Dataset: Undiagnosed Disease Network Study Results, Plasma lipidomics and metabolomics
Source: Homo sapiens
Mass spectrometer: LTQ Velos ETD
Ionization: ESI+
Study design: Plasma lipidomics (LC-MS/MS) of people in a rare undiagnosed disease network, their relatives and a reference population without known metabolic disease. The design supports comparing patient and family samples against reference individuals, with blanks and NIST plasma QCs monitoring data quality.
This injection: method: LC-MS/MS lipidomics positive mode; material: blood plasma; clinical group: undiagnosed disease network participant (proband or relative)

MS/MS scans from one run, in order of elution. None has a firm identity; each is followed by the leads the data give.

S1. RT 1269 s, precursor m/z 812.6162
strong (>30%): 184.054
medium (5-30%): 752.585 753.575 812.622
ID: Ion formula C46H87NO8P+; adduct and structure open. This scan alone may not settle the call. Much of the strong signal is not assigned to this ion.

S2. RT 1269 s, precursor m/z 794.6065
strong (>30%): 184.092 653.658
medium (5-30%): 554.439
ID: Tentative composition C46H85NO7P+. This scan alone may not settle the call. Much of the strong signal is not assigned to this ion.

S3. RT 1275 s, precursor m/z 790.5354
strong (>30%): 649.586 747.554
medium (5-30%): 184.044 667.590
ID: Tentative composition C43H78NNaO8P+. This scan alone may not settle the call. Much of the strong signal is not assigned to this ion.

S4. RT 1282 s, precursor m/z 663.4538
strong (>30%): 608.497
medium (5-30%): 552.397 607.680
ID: Ion formula C42H64O4P+; adduct and structure open. This scan alone may not settle the call. Much of the strong signal is not assigned to this ion.

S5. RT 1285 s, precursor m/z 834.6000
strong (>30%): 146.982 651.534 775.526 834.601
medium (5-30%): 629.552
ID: Tentative composition C46H86NNaO8P+. Likely class: Glycerophospholipids.
Fragment ions: 834.601 = C46H86NNaO8P+ (precursor) | 775.526 = C43H77NaO8P+ loss of C3H9N | 629.552 = C41H73O4+ | 146.982 = C2H5NaO4P+

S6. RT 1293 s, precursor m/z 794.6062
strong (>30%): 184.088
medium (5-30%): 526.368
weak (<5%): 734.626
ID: Likely the lipid PC 38:3 (C46H86NO8P, [M+H-H2O]+).
Fragment ions: 526.368 = C29H53NO5P+

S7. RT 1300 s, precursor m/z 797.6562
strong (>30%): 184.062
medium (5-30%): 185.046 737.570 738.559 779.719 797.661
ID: A weak lead: SM 41:3;O2, C46H89N2O6P, [M+H]+. This scan alone may not settle the call.
Fragment ions: 797.661 = C46H90N2O6P+ (precursor) | 184.062 = C11H8N2O+•

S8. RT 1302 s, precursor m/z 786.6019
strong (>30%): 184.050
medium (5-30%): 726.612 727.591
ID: Tentative composition C44H85NO8P+.
